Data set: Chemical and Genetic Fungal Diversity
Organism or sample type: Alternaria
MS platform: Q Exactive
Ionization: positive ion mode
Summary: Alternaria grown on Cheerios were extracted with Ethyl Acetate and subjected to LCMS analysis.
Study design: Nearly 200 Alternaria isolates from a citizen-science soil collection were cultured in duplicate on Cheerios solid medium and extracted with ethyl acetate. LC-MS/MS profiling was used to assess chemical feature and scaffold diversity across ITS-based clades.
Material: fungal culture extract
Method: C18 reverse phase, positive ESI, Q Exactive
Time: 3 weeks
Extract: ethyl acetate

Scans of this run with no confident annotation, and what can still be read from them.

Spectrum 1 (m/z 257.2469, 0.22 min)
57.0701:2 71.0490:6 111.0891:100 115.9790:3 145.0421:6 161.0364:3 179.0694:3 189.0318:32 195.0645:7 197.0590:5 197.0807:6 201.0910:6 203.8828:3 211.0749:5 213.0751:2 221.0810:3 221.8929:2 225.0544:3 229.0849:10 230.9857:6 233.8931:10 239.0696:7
Tentative composition C16H33O2+. Some main peaks are unassigned, so the spectrum may be mixed.

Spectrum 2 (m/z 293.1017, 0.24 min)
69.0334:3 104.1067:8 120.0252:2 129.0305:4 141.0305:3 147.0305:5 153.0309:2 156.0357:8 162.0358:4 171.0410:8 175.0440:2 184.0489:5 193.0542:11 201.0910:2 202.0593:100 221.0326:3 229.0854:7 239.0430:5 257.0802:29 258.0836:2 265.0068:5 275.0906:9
Composition C15H17O6+; not identified further. Some main peaks are unassigned, so the spectrum may be mixed.

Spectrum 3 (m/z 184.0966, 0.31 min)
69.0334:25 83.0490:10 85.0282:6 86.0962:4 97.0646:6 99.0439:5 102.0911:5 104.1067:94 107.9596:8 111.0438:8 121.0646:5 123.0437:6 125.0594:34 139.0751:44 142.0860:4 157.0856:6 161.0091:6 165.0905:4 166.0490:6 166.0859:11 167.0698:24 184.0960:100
Composition C9H14NO3+; not identified further. Estimated probability 0.99.
Annotated peaks: 69.0334: C4H5O+ | 83.0490: C5H7O+ | 85.0282: C4H5O2+ loss of C5H9NO | 86.0962: C5H12N+ loss of C4H2O3 | 97.0646: C6H9O+ loss of C3H5NO2 | 99.0439: C5H7O2+ loss of C4H7NO | 102.0911: C5H12NO+ loss of C4H2O2 | 111.0438: C6H7O2+ loss of C3H7NO | 121.0646: C8H9O+ loss of CH5NO2 | 123.0437: C7H7O2+ loss of C2H7NO | 125.0594: C7H9O2+ loss of C2H5NO | 139.0751: C8H11O2+ loss of CH3NO | 142.0860: C7H12NO2+ loss of C2H2O | 157.0856: C8H13O3+ loss of HCN | 166.0859: C9H12NO2+ loss of H2O | 167.0698: C9H11O3+ loss of NH3 | 184.0960: precursor

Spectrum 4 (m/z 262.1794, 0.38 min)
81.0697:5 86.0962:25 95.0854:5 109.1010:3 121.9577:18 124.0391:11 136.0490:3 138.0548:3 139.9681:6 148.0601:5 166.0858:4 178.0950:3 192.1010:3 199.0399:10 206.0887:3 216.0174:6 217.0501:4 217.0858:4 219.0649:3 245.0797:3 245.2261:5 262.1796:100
Tentative composition C16H24NO2+.

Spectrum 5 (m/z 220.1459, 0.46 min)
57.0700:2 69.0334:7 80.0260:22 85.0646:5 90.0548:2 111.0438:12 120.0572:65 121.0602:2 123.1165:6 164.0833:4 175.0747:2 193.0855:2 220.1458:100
C11H23ClNO+; most likely C11H22ClNO as [M+H]+. No structure assigned. Likely class: Piperidines. Estimated probability 0.78.
Ranked candidates for C11H22ClNO [M+H]+: CC1(C)CC(O)CC(C)(C)N1CCCl (in silico), p=18% | other, p=82%
Annotated peaks: 69.0334: C4H5O+ | 80.0260: C2H7ClN+ | 85.0646: C5H9O+ | 120.0572: C5H11ClN+ | 123.1165: C9H15+ loss of C2H8ClNO | 164.0833: C7H15ClNO+ loss of C4H8 | 220.1458: precursor

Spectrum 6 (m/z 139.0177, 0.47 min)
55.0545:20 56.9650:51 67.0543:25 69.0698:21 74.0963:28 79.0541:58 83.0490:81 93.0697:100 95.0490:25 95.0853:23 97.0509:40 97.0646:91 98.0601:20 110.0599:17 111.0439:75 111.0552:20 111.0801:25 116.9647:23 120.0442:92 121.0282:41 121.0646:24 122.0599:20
Small ions: 55.0545 C4H7+.

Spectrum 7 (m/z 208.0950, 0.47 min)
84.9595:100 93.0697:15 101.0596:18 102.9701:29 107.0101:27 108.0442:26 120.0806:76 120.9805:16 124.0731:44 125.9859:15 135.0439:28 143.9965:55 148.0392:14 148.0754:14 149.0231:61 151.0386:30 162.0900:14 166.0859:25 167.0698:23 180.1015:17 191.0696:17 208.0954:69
Precursor loses NH3 to 191.0696, CH2O2 to 162.0900. Small ions: 166.0859 C9H12NO2+, 120.0806 C8H10N+, 108.0442 C6H6NO+, 101.0596 C5H9O2+, 93.0697 C7H9+.

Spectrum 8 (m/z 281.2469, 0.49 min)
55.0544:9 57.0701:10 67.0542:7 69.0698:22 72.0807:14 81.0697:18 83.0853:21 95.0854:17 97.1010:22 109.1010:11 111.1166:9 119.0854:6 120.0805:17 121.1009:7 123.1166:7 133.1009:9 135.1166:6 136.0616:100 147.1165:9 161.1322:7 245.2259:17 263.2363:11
Precursor loses H2O to 263.2363, 2 H2O to 245.2259. Small ions: 135.1166 C10H15+, 123.1166 C9H15+, 121.1009 C9H13+, 111.1166 C8H15+, 109.1010 C8H13+, 97.1010 C7H13+, 95.0854 C7H11+, 83.0853 C6H11+, 81.0697 C6H9+, 72.0807 C4H10N+, 69.0698 C5H9+, 67.0542 C5H7+, 57.0701 C4H9+, 55.0544 C4H7+.

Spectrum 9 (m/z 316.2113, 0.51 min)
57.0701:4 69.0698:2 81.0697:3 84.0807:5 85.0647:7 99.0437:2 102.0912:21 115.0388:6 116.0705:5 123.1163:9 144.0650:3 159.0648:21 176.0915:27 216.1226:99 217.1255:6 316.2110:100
[M+H]+ of C16H29NO5; best candidate, uncertain: COC(=O)CCC(=O)OCCN1C(C)(C)CC(O)CC1(C)C. Estimated probability 0.65.
Ranked candidates for C16H29NO5 [M+H]+: COC(=O)CCC(=O)OCCN1C(C)(C)CC(O)CC1(C)C, p=65% | C=C(CC(=O)OC)OOCCN1C(C)(C)CC(O)CC1(C)C, p=6% | COC(=O)CCC(=O)OCCN1C(C)(C)CCC(O)C1(C)C, p=3% | other, p=26%
Annotated peaks: 84.0807: C5H10N+ | 85.0647: C5H9O+ | 102.0912: C5H12NO+ | 115.0388: C5H7O3+ | 116.0705: C5H10NO2+ | 123.1163: C9H15+ | 159.0648: C7H11O4+ | 176.0915: C7H14NO4+ | 216.1226: C10H18NO4+ | 316.2110: precursor

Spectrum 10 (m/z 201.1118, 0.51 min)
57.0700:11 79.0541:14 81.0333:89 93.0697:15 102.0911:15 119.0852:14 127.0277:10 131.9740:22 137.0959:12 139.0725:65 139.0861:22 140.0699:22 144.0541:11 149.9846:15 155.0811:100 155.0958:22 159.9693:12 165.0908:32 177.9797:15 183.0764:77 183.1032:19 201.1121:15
Tentative composition C10H17O4+. Some main peaks are unassigned, so the spectrum may be mixed.

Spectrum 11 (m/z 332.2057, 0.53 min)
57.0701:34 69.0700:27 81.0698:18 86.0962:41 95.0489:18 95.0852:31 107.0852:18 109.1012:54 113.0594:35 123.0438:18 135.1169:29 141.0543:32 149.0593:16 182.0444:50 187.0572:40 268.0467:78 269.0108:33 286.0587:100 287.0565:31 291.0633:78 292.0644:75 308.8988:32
Tentative composition C16H30NO6+. This scan alone may not settle the call.

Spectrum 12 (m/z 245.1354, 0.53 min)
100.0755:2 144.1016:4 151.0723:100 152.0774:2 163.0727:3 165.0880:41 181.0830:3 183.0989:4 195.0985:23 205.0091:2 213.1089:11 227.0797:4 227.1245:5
Tentative composition C8H17N6O3+. This scan alone may not settle the call. Estimated probability 0.64.
Ranked candidates for C8H16N6O3 [M+H]+: COCNc1nc(NCO)nc(NCOC)n1, p=21% | COCN(COC)c1nc(N)nc(NCO)n1, p=10% | other, p=69%
Annotated peaks: 165.0880: C6H9N6+ loss of C2H8O3 | 183.0989: C6H11N6O+ loss of C2H6O2 | 195.0985: C7H11N6O+ loss of CH6O2 | 213.1089: C7H13N6O2+ loss of CH4O | 227.1245: C8H15N6O2+ loss of H2O

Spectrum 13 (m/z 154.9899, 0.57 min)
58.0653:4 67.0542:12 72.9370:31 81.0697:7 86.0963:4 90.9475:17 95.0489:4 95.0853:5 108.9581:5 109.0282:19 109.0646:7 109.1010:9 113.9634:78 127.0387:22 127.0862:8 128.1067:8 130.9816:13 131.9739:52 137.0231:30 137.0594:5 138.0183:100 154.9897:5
Probably not a sample metabolite as such: iron adduct ion, FeC4H7N2O+. Estimated probability 0.92.

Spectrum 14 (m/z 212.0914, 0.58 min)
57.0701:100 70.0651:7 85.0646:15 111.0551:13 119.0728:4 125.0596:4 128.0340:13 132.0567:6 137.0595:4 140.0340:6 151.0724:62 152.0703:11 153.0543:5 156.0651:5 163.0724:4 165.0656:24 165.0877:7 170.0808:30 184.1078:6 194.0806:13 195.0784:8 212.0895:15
Tentative composition C10H14NO4+. Estimated probability 0.81.
Annotated peaks: 57.0701: C4H9+ | 70.0651: C4H8N+ | 85.0646: C5H9O+ | 125.0596: C7H9O2+ loss of C3H5NO2 | 128.0340: C5H6NO3+ loss of C5H8O | 140.0340: C6H6NO3+ loss of C4H8O | 152.0703: C8H10NO2+ loss of C2H4O2 | 153.0543: C8H9O3+ loss of C2H5NO | 156.0651: C7H10NO3+ loss of C3H4O | 170.0808: C8H12NO3+ loss of C2H2O | 194.0806: C10H12NO3+ loss of H2O | 212.0895: precursor

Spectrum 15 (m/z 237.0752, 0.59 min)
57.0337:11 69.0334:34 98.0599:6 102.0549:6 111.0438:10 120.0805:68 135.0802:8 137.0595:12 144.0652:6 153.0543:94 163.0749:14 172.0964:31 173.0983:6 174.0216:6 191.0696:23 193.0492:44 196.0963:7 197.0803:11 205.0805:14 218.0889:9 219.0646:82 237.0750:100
Precursor loses H2O to 219.0646, CH2O2 to 191.0696, C2H2O3 to 163.0749. Small ions: 172.0964 C8H14NO3+, 153.0543 C8H9O3+, 144.0652 C6H10NO3+, 137.0595 C8H9O2+, 135.0802 C9H11O+, 111.0438 C6H7O2+, 102.0549 C4H8NO2+, 98.0599 C5H8NO+, 69.0334 C4H5O+, 57.0337 C3H5O+.
